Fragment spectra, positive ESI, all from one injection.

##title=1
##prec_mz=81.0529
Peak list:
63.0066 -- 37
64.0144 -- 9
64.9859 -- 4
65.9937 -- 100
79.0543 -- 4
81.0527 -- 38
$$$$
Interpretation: Tentative composition C5H6N+. What was isolated is the M+1 isotope of that ion. tR 12.0 min.

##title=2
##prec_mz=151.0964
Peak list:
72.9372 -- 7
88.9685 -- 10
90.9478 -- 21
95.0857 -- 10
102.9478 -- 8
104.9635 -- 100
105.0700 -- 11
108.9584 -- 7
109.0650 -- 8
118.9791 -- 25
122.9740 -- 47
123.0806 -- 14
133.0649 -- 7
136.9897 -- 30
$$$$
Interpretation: C6H15O4+; most likely C6H14O4 as [M+H]+. No structure assigned. Some main peaks are unassigned, so the spectrum may be mixed. tR 12.0 min.

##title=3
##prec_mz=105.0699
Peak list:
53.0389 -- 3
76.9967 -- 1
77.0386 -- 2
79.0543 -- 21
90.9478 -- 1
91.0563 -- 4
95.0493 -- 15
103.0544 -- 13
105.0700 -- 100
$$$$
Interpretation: The ion is C8H9+. tR 12.1 min.

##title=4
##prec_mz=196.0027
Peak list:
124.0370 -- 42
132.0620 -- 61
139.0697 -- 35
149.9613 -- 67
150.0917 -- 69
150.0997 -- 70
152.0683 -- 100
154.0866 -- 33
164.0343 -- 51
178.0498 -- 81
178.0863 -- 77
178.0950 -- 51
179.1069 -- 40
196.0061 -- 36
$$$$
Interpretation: Likely iron adduct ion: FeC4H12O5+. A better scan would help confirm this. tR 12.1 min.

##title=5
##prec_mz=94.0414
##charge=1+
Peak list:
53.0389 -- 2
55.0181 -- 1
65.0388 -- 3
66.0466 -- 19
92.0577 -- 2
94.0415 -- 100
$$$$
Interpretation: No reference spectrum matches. Formula: undetermined. Mass differences fit CO to 66.0466. Low-mass fragments fit 65.0388 C5H5+, 53.0389 C4H5+. tR 12.2 min.

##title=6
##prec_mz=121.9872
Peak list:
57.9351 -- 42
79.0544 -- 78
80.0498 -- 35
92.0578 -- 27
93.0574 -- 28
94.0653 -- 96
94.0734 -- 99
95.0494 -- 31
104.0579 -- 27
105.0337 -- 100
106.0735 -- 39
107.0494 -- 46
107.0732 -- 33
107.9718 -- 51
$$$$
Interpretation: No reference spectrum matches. Formula: undetermined. tR 12.2 min.

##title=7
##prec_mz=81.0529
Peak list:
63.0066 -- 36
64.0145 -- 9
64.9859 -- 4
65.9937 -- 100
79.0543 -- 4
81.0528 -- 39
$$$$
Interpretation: Tentative composition C5H6N+. What was isolated is the M+1 isotope of that ion. tR 12.2 min.

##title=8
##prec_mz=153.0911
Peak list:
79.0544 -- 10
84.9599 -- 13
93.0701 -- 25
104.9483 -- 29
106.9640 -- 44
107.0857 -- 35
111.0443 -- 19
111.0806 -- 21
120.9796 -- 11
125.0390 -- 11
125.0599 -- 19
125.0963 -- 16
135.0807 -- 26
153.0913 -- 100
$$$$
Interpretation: The ion is C9H13O2+. tR 12.2 min.
Annotated peaks: 79.0544: C6H7+ loss of C3H6O2; 93.0701: C7H9+ loss of C2H4O2; 107.0857: C8H11+ loss of CH2O2; 111.0443: C6H7O2+ loss of C3H6; 111.0806: C7H11O+ loss of C2H2O; 125.0599: C7H9O2+ loss of C2H4; 125.0963: C8H13O+ loss of CO; 135.0807: C9H11O+ loss of H2O; 153.0913: C9H13O2+ (precursor)

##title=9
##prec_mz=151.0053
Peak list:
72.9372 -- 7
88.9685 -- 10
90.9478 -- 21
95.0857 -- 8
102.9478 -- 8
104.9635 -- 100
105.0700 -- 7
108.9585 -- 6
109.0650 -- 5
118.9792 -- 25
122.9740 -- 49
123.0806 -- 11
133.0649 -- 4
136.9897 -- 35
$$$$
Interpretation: Reads as inorganic or metal-containing ion. tR 12.2 min.

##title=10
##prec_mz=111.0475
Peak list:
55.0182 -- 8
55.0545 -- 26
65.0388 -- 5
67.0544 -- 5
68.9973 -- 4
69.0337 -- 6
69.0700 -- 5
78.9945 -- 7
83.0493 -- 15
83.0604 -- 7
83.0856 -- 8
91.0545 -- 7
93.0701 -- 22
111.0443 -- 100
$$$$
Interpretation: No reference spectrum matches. Formula: undetermined. tR 12.2 min.

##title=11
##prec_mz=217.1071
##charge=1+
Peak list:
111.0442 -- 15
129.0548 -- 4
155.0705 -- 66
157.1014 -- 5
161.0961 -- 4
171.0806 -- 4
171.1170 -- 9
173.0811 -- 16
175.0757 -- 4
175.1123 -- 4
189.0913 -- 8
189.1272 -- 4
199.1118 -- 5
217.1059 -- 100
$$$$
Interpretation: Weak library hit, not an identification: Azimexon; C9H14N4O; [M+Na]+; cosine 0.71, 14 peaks. Ranked ion formulas (unconfirmed): C10H17O5+ 0.78. If right, neutral C10H16O5, [M+H]+. If C10H17O5+: peaks explained: 173.0811 C8H13O4+, 155.0705 C8H11O3+, 129.0548 C6H9O3+, 111.0442 C6H7O2+. tR 12.2 min.

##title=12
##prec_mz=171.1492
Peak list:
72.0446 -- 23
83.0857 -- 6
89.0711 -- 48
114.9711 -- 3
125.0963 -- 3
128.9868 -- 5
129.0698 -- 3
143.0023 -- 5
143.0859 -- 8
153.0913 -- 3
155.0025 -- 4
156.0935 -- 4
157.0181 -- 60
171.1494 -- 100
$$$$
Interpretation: Tentative composition C9H19N2O+. tR 12.2 min.
Annotated peaks: 72.0446: C3H6NO+ loss of C6H13N; 83.0857: C6H11+ loss of C3H8N2O; 89.0711: C3H9N2O+ loss of C6H10; 125.0963: C8H13O+ loss of CH6N2; 171.1494: C9H19N2O+ (precursor)

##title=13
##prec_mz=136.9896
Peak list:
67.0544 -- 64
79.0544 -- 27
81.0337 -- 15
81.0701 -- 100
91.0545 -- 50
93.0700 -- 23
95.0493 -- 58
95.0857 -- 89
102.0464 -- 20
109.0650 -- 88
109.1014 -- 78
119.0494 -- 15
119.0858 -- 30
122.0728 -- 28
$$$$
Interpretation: Likely iron adduct ion: FeC2H9O3+. A better scan would help confirm this. tR 12.2 min.

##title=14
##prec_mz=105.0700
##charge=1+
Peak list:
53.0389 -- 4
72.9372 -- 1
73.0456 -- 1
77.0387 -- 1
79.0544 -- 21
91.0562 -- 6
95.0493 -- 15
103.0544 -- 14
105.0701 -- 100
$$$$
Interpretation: The ion is C8H9+. tR 12.3 min.

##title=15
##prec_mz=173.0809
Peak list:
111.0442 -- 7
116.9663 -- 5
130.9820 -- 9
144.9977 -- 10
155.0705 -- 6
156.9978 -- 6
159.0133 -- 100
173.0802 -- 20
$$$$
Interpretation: Tentative composition C8H13O4+. Possibly formed in the source. Some main peaks are unassigned, so the spectrum may be mixed. tR 12.3 min.

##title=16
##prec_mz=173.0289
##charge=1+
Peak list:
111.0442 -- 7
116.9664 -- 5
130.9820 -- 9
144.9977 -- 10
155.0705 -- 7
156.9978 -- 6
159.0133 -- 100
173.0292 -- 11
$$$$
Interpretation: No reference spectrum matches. Formula: undetermined. tR 12.3 min.

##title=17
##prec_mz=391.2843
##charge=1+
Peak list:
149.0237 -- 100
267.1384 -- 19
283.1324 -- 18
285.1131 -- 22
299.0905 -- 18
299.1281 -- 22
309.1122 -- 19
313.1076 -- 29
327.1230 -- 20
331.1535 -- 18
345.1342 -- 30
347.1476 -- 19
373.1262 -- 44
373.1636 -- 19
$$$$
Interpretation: The ion is C24H39O4+. tR 12.3 min.

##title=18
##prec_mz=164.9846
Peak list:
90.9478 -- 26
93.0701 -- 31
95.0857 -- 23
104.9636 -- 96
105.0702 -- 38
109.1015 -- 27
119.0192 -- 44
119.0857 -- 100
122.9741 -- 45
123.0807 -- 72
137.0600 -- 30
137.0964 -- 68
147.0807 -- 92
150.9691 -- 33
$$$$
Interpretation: Likely iron adduct ion: FeC3H9O4+. A better scan would help confirm this. tR 12.3 min.

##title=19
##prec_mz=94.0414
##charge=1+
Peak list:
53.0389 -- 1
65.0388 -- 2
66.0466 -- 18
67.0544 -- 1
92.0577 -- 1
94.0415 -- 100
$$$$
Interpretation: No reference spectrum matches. Formula: undetermined. Mass differences fit CO to 66.0466. Low-mass fragments fit 65.0388 C5H5+, 53.0389 C4H5+. tR 12.4 min.

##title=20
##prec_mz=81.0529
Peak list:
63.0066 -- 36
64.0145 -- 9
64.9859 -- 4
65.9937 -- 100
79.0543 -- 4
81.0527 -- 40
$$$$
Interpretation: Tentative composition C5H6N+. What was isolated is the M+1 isotope of that ion. tR 12.4 min.

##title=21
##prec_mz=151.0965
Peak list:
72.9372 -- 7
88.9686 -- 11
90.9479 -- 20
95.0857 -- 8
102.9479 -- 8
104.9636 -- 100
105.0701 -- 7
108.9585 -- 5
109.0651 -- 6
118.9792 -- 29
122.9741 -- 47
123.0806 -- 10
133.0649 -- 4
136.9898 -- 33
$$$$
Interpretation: C6H15O4+; most likely C6H14O4 as [M+H]+. No structure assigned. Some main peaks are unassigned, so the spectrum may be mixed. tR 12.4 min.

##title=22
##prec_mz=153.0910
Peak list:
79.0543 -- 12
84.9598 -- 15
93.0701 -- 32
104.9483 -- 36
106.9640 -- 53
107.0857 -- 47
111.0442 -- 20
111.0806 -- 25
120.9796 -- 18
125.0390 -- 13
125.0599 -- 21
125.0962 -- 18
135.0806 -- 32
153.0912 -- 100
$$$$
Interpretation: The ion is C9H13O2+. tR 12.4 min.
Annotated peaks: 79.0543: C6H7+ loss of C3H6O2; 93.0701: C7H9+ loss of C2H4O2; 107.0857: C8H11+ loss of CH2O2; 111.0442: C6H7O2+ loss of C3H6; 111.0806: C7H11O+ loss of C2H2O; 125.0599: C7H9O2+ loss of C2H4; 125.0962: C8H13O+ loss of CO; 135.0806: C9H11O+ loss of H2O; 153.0912: C9H13O2+ (precursor)

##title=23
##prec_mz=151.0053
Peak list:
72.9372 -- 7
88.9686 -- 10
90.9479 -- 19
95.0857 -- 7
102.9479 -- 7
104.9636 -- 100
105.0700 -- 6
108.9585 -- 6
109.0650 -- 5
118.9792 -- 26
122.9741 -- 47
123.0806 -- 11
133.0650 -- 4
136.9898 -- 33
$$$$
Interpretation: Reads as inorganic or metal-containing ion. tR 12.4 min.

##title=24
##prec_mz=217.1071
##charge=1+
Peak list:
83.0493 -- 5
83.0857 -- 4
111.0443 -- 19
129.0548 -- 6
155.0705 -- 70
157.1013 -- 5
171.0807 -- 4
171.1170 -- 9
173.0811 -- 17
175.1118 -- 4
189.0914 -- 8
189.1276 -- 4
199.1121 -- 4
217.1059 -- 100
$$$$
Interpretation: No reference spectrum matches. Ranked ion formulas (unconfirmed): C10H17O5+ 0.87. If right, neutral C10H16O5, [M+H]+. If C10H17O5+: fragment formulas: 173.0811 C8H13O4+, 155.0705 C8H11O3+, 129.0548 C6H9O3+, 111.0443 C6H7O2+, 83.0857 C6H11+, 83.0493 C5H7O+. tR 12.4 min.

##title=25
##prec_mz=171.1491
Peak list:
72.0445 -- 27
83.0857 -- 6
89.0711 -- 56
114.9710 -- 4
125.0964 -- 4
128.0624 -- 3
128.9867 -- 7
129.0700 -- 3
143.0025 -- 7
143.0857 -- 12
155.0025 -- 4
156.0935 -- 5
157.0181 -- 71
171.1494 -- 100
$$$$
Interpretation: Tentative composition C9H19N2O+. tR 12.4 min.

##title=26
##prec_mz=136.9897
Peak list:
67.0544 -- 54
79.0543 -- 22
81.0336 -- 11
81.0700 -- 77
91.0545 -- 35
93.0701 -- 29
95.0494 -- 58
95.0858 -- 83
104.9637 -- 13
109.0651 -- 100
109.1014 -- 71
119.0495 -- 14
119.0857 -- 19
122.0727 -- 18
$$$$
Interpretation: Likely iron adduct ion: FeC2H9O3+. A better scan would help confirm this. tR 12.4 min.

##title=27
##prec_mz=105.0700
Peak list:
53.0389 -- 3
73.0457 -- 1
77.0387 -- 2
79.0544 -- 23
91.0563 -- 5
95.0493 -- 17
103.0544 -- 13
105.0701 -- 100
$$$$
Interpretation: The ion is C8H9+. tR 12.5 min.

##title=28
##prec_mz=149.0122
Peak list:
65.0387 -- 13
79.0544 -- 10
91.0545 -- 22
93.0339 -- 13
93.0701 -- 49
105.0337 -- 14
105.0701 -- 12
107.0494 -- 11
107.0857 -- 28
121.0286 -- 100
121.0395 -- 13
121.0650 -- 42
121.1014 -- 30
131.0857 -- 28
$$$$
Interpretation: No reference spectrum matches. Formula: undetermined. tR 12.5 min.

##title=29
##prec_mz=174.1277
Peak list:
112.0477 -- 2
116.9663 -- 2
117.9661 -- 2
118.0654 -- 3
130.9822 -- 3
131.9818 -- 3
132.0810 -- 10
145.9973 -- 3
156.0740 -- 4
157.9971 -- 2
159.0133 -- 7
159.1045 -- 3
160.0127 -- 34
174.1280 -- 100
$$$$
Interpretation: The ion is C12H16N+. A better scan would help confirm this. tR 12.5 min.

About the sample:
MS platform: Q Exactive HF
Extract: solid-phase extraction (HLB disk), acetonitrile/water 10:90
Method: LC-HRMS Q Exactive HF, positive mode
Material: river surface water
Setting: river, Luxembourg monitoring
Data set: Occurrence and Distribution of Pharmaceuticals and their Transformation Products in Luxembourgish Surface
